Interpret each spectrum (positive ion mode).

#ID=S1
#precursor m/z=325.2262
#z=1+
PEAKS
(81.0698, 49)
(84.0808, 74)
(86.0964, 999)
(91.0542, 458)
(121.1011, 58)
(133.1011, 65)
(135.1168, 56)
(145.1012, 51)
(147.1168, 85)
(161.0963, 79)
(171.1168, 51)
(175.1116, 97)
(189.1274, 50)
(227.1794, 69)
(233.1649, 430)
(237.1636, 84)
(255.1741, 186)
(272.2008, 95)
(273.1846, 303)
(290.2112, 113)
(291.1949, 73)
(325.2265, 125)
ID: Likely Denatonium, CC[N+](CC)(CC(=O)Nc1c(C)cccc1C)Cc1ccccc1 (C21H29N2O, [M]+). Confidence 0.83. Eluted at 274 s.
Chance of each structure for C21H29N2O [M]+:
Denatonium, CC[N+](CC)(CC(=O)Nc1c(C)cccc1C)Cc1ccccc1 (83%)
other (17%)
Fragment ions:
m/z 81.0698 C6H9+
m/z 84.0808 C5H10N+
m/z 86.0964 C5H12N+
m/z 91.0542 C7H7+ benzyl/tropylium
m/z 121.1011 C9H13+
m/z 133.1011 C10H13+
m/z 135.1168 C10H15+
m/z 145.1012 C11H13+
m/z 147.1168 C11H15+
m/z 161.0963 C11H13O+
m/z 171.1168 C13H15+
m/z 175.1116 C12H15O+
m/z 189.1274 C13H17O+
m/z 227.1794 C17H23+ loss of C4H6N2O
m/z 233.1649 C14H21N2O+ loss of C7H8
m/z 237.1636 C18H21+ loss of C3H8N2O
m/z 255.1741 C18H23O+ loss of C3H6N2
m/z 272.2008 C18H26NO+ loss of C3H3N
m/z 325.2265 precursor

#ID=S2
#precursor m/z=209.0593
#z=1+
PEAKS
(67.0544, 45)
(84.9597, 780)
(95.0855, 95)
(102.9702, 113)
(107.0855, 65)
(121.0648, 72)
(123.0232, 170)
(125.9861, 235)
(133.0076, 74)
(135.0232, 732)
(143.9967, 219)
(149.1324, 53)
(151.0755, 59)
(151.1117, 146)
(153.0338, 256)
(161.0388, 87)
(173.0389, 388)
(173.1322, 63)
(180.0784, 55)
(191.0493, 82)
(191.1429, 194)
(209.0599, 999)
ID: Probably not a sample metabolite as such: calcium adduct ion, CaC8H13N2O2+. A better scan would help confirm this. Confidence 0.69. Eluted at 274 s.

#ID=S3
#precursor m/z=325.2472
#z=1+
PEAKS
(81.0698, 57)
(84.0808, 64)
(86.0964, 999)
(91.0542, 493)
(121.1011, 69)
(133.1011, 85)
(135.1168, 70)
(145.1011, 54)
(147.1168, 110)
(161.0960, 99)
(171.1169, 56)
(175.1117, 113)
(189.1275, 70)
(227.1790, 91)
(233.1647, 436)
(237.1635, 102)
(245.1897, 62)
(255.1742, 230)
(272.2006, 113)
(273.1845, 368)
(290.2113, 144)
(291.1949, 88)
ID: Formula candidates: C18H33N2O3+, score 0.11. Precursor loses H2O + NH3 to 290.2113. By mass alone: 147.1168 C11H15+, 135.1168 C10H15+, 133.1011 C10H13+, 121.1011 C9H13+, 91.0542 C7H7+, 86.0964 C5H12N+, 84.0808 C5H10N+, 81.0698 C6H9+. Possible markers: 91.0542 (benzyl or tropylium), 86.0964 (leucine or isoleucine immonium). Eluted at 274 s.

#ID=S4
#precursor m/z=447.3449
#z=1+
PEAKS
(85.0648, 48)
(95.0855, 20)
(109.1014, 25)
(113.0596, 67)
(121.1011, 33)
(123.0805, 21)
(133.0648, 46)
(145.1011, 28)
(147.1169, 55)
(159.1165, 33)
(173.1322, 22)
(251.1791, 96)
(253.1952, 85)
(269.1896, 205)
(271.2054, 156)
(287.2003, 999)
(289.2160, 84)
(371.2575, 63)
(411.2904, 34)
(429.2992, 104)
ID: Best ion formula, uncertain: C28H47O4+. A better scan would help confirm this. Confidence 0.87. Eluted at 275 s.
Fragment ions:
m/z 85.0648 C5H9O+
m/z 113.0596 C6H9O2+
m/z 133.0648 C9H9O+
m/z 147.1169 C11H15+
m/z 271.2054 C19H27O+
m/z 287.2003 C19H27O2+
m/z 289.2160 C19H29O2+

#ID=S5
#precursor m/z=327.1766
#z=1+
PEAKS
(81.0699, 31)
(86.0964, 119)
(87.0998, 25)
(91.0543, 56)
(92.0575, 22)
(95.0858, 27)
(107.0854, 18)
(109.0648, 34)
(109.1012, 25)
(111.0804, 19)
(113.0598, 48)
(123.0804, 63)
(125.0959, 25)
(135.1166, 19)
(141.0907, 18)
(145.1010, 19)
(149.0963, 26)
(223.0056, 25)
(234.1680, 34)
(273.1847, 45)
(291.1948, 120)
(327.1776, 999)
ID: By mass alone: 149.0963 C10H13O+, 145.1010 C11H13+, 141.0907 C8H13O2+, 135.1166 C10H15+, 125.0959 C8H13O+, 123.0804 C8H11O+, 113.0598 C6H9O2+, 111.0804 C7H11O+, 109.1012 C8H13+, 109.0648 C7H9O+, 107.0854 C8H11+, 95.0858 C7H11+, 91.0543 C7H7+, 86.0964 C5H12N+, 81.0699 C6H9+. Possible markers: 91.0543 (benzyl or tropylium), 86.0964 (leucine or isoleucine immonium). Eluted at 277 s.

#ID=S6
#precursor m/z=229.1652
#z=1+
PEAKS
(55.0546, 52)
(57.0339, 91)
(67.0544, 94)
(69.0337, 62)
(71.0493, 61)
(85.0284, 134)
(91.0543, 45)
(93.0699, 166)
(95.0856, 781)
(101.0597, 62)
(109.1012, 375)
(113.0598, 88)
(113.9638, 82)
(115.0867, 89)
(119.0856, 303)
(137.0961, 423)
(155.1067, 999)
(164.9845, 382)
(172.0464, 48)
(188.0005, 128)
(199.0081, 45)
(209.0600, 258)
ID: The ion is C10H21N4O2+. A better scan would help confirm this. Confidence 0.96. Eluted at 278 s.
Chance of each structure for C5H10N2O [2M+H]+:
N-Nitrosopiperidine (NPIP), O=NN1CCCCC1 (15%)
1,3-Dimethyl-2-imidazolidinone, CN1CCN(C)C1=O (6%)
other (79%)
Fragment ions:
m/z 55.0546 C4H7+
m/z 57.0339 C3H5O+
m/z 67.0544 C5H7+
m/z 69.0337 C4H5O+
m/z 71.0493 C4H7O+
m/z 85.0284 C4H5O2+
m/z 91.0543 C7H7+
m/z 93.0699 C7H9+
m/z 95.0856 C7H11+
m/z 101.0597 C5H9O2+
m/z 109.1012 C8H13+
m/z 113.0598 C6H9O2+
m/z 115.0867 C5H11N2O+

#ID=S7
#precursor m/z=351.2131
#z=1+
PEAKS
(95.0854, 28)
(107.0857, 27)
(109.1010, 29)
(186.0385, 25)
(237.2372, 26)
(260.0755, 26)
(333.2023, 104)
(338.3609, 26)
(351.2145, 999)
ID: Best ion formula, uncertain: C18H32NaO5+. Eluted at 278 s.

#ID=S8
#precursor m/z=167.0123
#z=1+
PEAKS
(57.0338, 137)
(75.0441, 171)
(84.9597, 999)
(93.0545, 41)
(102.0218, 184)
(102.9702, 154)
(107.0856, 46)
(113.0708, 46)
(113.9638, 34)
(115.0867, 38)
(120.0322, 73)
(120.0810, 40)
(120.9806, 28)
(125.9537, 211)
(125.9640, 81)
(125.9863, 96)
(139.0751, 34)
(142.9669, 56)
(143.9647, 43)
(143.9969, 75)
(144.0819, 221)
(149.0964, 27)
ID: Probably not a sample metabolite as such: calcium adduct ion, CaC5H7N2O2+. Confidence 0.60. Eluted at 279 s.

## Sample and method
Species: Ceratotherium simum
Acquired on: Q Exactive
This injection: method: LC-MS/MS, Q Exactive, DDA; material: feces; extract: 50% methanol
Dataset: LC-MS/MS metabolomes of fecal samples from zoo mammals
Keywords: Feces
